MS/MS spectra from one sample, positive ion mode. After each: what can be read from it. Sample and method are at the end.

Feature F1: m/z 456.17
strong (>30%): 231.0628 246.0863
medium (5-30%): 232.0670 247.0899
C23H28NaO8+; most likely C23H28O8 as [M+Na]+. No structure assigned. What was isolated is the M+1 isotope of that ion. Eluted at 5.6 min.

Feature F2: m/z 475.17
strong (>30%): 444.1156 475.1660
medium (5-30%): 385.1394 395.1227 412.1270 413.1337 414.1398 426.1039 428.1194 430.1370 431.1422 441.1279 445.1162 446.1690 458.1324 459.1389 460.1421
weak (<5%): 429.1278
Unknown. Eluted at 5.3 min.

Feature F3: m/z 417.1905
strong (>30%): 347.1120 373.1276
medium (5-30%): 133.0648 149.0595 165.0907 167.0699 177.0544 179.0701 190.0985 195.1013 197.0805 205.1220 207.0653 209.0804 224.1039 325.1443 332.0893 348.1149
Unknown. Eluted at 5.4 min.

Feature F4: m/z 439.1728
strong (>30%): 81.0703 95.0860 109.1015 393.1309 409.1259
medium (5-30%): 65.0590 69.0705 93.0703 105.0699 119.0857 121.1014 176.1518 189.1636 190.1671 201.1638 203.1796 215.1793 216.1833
By mass alone: 121.1014 C9H13+, 119.0857 C9H11+, 109.1015 C8H13+, 105.0699 C8H9+, 95.0860 C7H11+, 93.0703 C7H9+, 81.0703 C6H9+, 69.0705 C5H9+. Eluted at 5.4 min.

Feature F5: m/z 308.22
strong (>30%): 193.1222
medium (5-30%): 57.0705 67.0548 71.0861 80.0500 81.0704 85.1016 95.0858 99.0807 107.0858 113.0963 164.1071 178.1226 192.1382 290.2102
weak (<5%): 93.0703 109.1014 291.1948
By mass alone: 107.0858 C8H11+, 99.0807 C6H11O+, 95.0858 C7H11+, 85.1016 C6H13+, 81.0704 C6H9+, 80.0500 C5H6N+, 71.0861 C5H11+, 67.0548 C5H7+, 57.0705 C4H9+. Eluted at 5.5 min.

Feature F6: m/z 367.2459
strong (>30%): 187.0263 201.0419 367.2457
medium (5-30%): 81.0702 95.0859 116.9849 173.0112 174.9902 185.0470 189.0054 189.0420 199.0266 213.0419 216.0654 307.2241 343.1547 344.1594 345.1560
By mass alone: 95.0859 C7H11+, 81.0702 C6H9+. Eluted at 5.7 min.

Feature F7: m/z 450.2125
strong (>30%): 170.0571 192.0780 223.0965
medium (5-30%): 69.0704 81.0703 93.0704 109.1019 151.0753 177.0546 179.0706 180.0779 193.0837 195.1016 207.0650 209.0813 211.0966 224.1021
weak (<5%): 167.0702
By mass alone: 109.1019 C8H13+, 93.0704 C7H9+, 81.0703 C6H9+, 69.0704 C5H9+. Eluted at 5.6 min.

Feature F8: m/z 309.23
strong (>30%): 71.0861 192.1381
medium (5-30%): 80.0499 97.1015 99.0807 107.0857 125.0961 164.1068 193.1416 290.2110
By mass alone: 107.0857 C8H11+, 99.0807 C6H11O+, 97.1015 C7H13+, 80.0499 C5H6N+, 71.0861 C5H11+. Eluted at 5.4 min.

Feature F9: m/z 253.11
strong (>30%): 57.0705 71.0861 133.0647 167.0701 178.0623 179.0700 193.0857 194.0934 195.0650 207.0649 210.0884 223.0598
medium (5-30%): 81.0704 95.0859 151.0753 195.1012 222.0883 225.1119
Reads as metal adduct ion. Eluted at 5.3 min.

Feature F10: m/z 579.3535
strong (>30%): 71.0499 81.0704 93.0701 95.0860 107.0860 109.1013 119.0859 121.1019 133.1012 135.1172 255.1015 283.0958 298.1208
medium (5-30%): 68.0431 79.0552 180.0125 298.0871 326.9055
By mass alone: 135.1172 C10H15+, 133.1012 C10H13+, 121.1019 C9H13+, 119.0859 C9H11+, 109.1013 C8H13+, 107.0860 C8H11+, 95.0860 C7H11+, 93.0701 C7H9+, 81.0704 C6H9+, 79.0552 C6H7+, 71.0499 C4H7O+. Eluted at 5.6 min.

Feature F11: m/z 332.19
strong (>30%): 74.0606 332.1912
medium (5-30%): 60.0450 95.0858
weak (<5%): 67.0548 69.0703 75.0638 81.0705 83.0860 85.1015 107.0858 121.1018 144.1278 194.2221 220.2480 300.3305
By mass alone: 121.1018 C9H13+, 107.0858 C8H11+, 95.0858 C7H11+, 85.1015 C6H13+, 83.0860 C6H11+, 81.0705 C6H9+, 74.0606 C3H8NO+, 69.0703 C5H9+, 67.0548 C5H7+, 60.0450 C2H6NO+. Eluted at 5.5 min.

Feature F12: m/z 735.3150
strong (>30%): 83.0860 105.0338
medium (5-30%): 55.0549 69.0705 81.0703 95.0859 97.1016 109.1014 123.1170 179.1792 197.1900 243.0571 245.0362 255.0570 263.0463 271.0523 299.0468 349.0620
By mass alone: 123.1170 C9H15+, 109.1014 C8H13+, 97.1016 C7H13+, 95.0859 C7H11+, 83.0860 C6H11+, 81.0703 C6H9+, 69.0705 C5H9+, 55.0549 C4H7+. Eluted at 5.6 min.

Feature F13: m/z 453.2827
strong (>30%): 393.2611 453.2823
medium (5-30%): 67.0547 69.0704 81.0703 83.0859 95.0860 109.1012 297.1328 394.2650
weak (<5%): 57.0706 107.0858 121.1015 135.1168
By mass alone: 109.1012 C8H13+, 95.0860 C7H11+, 83.0859 C6H11+, 81.0703 C6H9+, 69.0704 C5H9+, 67.0547 C5H7+. Eluted at 5.7 min.

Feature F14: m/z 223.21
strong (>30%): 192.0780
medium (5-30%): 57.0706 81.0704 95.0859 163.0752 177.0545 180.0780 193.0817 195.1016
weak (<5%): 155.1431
Not annotated. Eluted at 5.6 min.

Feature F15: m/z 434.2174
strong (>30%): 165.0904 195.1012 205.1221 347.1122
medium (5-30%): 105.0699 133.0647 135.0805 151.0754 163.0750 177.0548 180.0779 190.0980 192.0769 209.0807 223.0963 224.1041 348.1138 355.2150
By mass alone: 105.0699 C8H9+. Eluted at 5.4 min.

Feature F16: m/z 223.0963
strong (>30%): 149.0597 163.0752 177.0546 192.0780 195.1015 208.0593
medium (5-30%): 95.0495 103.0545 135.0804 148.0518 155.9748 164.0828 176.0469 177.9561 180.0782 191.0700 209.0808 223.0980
By mass alone: 103.0545 C8H7+, 95.0495 C6H7O+. Eluted at 5.4 min.

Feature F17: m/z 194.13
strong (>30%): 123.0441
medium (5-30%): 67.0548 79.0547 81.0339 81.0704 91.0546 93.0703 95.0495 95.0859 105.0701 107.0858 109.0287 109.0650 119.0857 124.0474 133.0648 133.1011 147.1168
By mass alone: 147.1168 C11H15+, 133.1011 C10H13+, 119.0857 C9H11+, 107.0858 C8H11+, 105.0701 C8H9+, 95.0859 C7H11+, 95.0495 C6H7O+, 93.0703 C7H9+, 91.0546 C7H7+, 81.0704 C6H9+, 81.0339 C5H5O+, 79.0547 C6H7+, 67.0548 C5H7+. Eluted at 5.5 min.

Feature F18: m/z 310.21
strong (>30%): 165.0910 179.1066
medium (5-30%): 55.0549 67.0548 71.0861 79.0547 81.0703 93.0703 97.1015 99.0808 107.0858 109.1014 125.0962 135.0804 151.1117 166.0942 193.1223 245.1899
By mass alone: 109.1014 C8H13+, 107.0858 C8H11+, 99.0808 C6H11O+, 97.1015 C7H13+, 93.0703 C7H9+, 81.0703 C6H9+, 79.0547 C6H7+, 71.0861 C5H11+, 67.0548 C5H7+, 55.0549 C4H7+. Eluted at 5.6 min.

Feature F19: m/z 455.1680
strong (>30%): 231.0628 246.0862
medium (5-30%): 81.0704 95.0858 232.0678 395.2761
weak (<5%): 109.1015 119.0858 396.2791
By mass alone: 95.0858 C7H11+, 81.0704 C6H9+. Eluted at 5.6 min.

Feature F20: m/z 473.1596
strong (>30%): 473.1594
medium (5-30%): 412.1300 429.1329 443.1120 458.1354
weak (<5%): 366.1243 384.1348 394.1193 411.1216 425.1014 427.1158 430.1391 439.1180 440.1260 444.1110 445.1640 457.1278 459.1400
No confident match or formula. Eluted at 5.3 min.

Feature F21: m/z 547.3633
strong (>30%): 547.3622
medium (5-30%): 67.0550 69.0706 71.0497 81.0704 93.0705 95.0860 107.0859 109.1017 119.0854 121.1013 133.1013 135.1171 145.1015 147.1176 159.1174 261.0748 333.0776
By mass alone: 159.1174 C12H15+, 147.1176 C11H15+, 145.1015 C11H13+, 135.1171 C10H15+, 133.1013 C10H13+, 121.1013 C9H13+, 119.0854 C9H11+, 109.1017 C8H13+, 107.0859 C8H11+, 95.0860 C7H11+, 93.0705 C7H9+, 81.0704 C6H9+, 71.0497 C4H7O+, 69.0706 C5H9+, 67.0550 C5H7+. Eluted at 5.7 min.

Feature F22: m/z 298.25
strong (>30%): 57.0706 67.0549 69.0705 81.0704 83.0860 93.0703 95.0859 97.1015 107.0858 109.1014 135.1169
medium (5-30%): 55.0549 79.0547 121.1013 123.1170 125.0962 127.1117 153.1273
By mass alone: 135.1169 C10H15+, 123.1170 C9H15+, 121.1013 C9H13+, 109.1014 C8H13+, 107.0858 C8H11+, 97.1015 C7H13+, 95.0859 C7H11+, 93.0703 C7H9+, 83.0860 C6H11+, 81.0704 C6H9+, 79.0547 C6H7+, 69.0705 C5H9+, 67.0549 C5H7+, 57.0706 C4H9+, 55.0549 C4H7+. Eluted at 5.3 min.

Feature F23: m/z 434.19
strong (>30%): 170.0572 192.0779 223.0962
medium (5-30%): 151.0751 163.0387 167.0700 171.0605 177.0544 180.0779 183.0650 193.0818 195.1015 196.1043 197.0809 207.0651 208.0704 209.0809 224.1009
Tentative composition C23H29O8+. What was isolated is the M+1 isotope of that ion. Eluted at 5.6 min.

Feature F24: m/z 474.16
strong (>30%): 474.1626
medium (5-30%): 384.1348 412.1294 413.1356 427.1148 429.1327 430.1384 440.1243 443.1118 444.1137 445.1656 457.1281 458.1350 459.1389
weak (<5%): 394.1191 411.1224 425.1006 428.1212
Tentative composition C28H25O7+. What was isolated is the M+1 isotope of that ion. Eluted at 5.3 min.

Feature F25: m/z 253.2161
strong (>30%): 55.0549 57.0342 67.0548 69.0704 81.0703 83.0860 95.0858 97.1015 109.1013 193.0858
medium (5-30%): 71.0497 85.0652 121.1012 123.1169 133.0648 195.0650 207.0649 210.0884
By mass alone: 123.1169 C9H15+, 121.1012 C9H13+, 109.1013 C8H13+, 97.1015 C7H13+, 95.0858 C7H11+, 85.0652 C5H9O+, 83.0860 C6H11+, 81.0703 C6H9+, 71.0497 C4H7O+, 69.0704 C5H9+, 67.0548 C5H7+, 57.0342 C3H5O+, 55.0549 C4H7+. Eluted at 5.7 min.

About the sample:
Sample origin: Euphorbiaceae
Instrument: Q-Exactive Plus
Preparation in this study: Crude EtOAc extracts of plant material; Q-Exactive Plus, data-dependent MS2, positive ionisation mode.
Setting: New Caledonia
Method: Q-Exactive Plus, ddMS2, positive mode
Extract: ethyl acetate
Material: plant crude extract
Dataset: New Caledonian Euphorbiaceae part1
